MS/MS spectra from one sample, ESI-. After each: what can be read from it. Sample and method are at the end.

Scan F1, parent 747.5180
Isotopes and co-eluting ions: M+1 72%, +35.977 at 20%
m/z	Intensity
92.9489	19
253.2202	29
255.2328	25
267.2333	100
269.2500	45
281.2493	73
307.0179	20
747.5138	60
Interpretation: Likely formula C40H77O10P ([M-H]-, ion C40H76O10P-). Class: Glycerophospholipids. Confidence 0.95. Observed at 10.9 min. CE 30.

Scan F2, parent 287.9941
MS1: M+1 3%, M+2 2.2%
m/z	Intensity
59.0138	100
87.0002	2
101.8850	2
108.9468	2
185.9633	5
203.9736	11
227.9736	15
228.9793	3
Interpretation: Mass differences fit C2H4O2 to 227.9736. Ranked ion formulas (unconfirmed): C6H11NO8PS- (score 0.39, explains 82%). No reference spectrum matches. Observed at 10.9 min. CE 30.

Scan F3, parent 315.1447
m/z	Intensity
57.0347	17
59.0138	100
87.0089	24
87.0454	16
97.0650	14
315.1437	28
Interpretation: Best ion formula, uncertain: C15H23O7-. Confidence 0.79. The spectrum may be mixed. Observed at 10.9 min. CE 30.

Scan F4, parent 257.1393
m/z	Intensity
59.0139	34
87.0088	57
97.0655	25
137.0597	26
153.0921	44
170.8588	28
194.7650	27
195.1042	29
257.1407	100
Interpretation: Assigned ions: 153.0921 C9H13O2-, 97.0655 C6H9O-, 87.0088 C3H3O3-, 59.0139 C2H3O2-. Best ion formula, uncertain: C13H21O5-. Confidence 0.65. The spectrum may be mixed. Observed at 10.9 min. CE 30.
Chance of each structure for C13H22O5 [M-H]-: 8% 3,7-dihydroxy-4,8-dimethyl-5-oxoundec-10-enoic acid, C=CCC(C)C(O)CC(=O)C(C)C(O)CC(=O)O; 92% none of these

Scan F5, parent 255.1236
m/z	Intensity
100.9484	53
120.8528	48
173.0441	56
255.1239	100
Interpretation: Best ion formula, uncertain: C13H19O5-. A better scan would help confirm this. The spectrum may be mixed. Observed at 10.9 min. CE 30.

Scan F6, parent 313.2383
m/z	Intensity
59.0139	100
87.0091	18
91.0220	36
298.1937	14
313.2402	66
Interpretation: Best ion formula, uncertain: C18H33O4-. Confidence 0.57. The spectrum may be mixed. Observed at 10.9 min. CE 30.

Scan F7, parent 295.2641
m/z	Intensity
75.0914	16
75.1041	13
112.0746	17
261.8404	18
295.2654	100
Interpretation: Ion formula C19H35O2-; adduct and structure open. May be an in-source fragment. The spectrum may be mixed. Observed at 10.9 min. CE 30.

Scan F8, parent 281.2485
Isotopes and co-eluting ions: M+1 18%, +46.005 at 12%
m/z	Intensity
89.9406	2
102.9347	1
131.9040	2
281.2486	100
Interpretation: Best ion formula, uncertain: C18H33O2-. May be an in-source fragment. Observed at 10.9 min. CE 30.

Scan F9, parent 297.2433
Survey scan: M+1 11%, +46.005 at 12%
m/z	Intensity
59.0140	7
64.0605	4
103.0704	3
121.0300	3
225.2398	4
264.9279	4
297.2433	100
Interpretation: Best ion formula, uncertain: C18H33O3-. Observed at 10.9 min. CE 30.

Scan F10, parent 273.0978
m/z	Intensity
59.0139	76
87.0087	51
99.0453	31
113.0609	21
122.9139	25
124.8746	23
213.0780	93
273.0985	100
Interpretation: Mass differences fit C2H4O2 to 213.0780. Fragments: 113.0609 C6H9O2-, 99.0453 C5H7O2-, 87.0087 C3H3O3-, 59.0139 C2H3O2-. Ion formula C12H17O7-; adduct and structure open. Confidence 0.99. The spectrum may be mixed. Observed at 11.0 min. CE 30.

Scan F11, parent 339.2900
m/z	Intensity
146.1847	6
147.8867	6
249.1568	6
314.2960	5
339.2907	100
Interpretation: Best ion formula, uncertain: C21H39O3-. The spectrum may be mixed. Observed at 11.0 min. CE 30.

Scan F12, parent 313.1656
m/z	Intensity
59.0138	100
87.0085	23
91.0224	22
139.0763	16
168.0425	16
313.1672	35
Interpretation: Best ion formula, uncertain: C16H25O6-. Confidence 0.71. The spectrum may be mixed. Observed at 11.0 min. CE 30.

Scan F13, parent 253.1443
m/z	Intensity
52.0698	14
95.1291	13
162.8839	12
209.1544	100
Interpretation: Mass differences fit CO2 to 209.1544. Likely formula C14H22O4 ([M-H]-, ion C14H21O4-). Confidence 0.76. The spectrum may be mixed. Observed at 11.0 min. CE 30.
Chance of each structure for C14H22O4 [M-H]-: 26% C=C1C(=O)OC(CCCCCCCC)C1C(=O)O; 4% 4-methyl-2-octyl-5-oxo-2H-furan-3-carboxylic acid, CCCCCCCCC1OC(=O)C(C)=C1C(=O)O; 70% none of these

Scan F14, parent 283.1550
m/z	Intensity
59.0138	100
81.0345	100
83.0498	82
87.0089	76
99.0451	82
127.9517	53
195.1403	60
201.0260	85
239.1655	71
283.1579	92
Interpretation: Mass differences fit CO2 to 239.1655. Best ion formula, uncertain: C15H23O5-. Confidence 0.67. The spectrum may be mixed. Observed at 11.0 min. CE 30.

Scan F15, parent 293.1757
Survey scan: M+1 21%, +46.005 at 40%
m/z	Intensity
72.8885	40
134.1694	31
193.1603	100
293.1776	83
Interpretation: Likely formula C17H26O4 ([M-H]-, ion C17H25O4-). Confidence 0.86. Observed at 11.0 min. CE 30.

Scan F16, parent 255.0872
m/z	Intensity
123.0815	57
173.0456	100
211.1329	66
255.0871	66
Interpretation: Best ion formula, uncertain: C12H15O6-. A better scan would help confirm this. Confidence 0.86. The spectrum may be mixed. Observed at 11.0 min. CE 30.

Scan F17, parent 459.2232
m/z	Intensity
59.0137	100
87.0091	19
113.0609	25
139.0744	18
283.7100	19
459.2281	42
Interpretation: Best ion formula, uncertain: C22H35O10-. A better scan would help confirm this. Confidence 0.71. The spectrum may be mixed. Observed at 11.0 min. CE 30.

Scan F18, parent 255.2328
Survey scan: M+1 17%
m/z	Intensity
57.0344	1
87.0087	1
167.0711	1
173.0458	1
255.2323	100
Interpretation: Best ion formula, uncertain: C16H31O2-. May be an in-source fragment. Observed at 11.0 min. CE 30.

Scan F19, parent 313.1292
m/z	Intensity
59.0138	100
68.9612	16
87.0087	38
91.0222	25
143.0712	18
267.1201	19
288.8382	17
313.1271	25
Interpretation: Best ion formula, uncertain: C15H21O7-. A better scan would help confirm this. Confidence 0.83. The spectrum may be mixed. Observed at 11.0 min. CE 30.

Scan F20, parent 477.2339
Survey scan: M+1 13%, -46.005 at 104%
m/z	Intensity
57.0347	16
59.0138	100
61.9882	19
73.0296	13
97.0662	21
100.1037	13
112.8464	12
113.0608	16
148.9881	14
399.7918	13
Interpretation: Best ion formula, uncertain: C22H37O11-. Confidence 0.68. Observed at 11.0 min. CE 30.

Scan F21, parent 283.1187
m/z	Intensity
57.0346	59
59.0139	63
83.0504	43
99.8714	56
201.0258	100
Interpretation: Best ion formula, uncertain: C14H19O6-. A better scan would help confirm this. Confidence 0.83. The spectrum may be mixed. Observed at 11.0 min. CE 30.

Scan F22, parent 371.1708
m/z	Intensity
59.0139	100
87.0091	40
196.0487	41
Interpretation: Assigned ions: 87.0091 C3H3O3-, 59.0139 C2H3O2-. Best ion formula, uncertain: C18H27O8-. Confidence 0.89. The spectrum may be mixed. Observed at 11.0 min. CE 30.

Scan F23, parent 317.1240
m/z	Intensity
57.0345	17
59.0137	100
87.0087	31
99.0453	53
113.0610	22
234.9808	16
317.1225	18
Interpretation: Main product ions: 113.0610 C6H9O2-, 99.0453 C5H7O2-, 87.0087 C3H3O3-, 59.0137 C2H3O2-. Best ion formula, uncertain: C14H21O8-. Confidence 0.57. The spectrum may be mixed. Observed at 11.0 min. CE 30.

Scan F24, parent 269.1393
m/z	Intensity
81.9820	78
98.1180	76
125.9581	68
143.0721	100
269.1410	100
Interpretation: Best ion formula, uncertain: C14H21O5-. The spectrum may be mixed. Observed at 11.0 min. CE 30.

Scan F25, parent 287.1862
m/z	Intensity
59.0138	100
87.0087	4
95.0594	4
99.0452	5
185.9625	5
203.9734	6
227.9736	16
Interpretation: Best ion formula, uncertain: C15H27O5-. This ion alone may not settle the call. Confidence 0.80. The spectrum may be mixed. Observed at 11.0 min. CE 30.

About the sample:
Source: Caenorhabditis elegans
Acquired on: Thermo Orbitrap ID-X Tribrid
Study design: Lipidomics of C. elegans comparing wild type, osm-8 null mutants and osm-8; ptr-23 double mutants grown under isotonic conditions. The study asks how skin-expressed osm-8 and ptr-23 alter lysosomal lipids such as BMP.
Time: day 1 adult
Method: negative mode lipidomics, C18
Material: whole worms (day 1 adults)
Genotype: osm-8(dr170) mutant
Medium: NGM plates with OP50, 51 mM NaCl
Title: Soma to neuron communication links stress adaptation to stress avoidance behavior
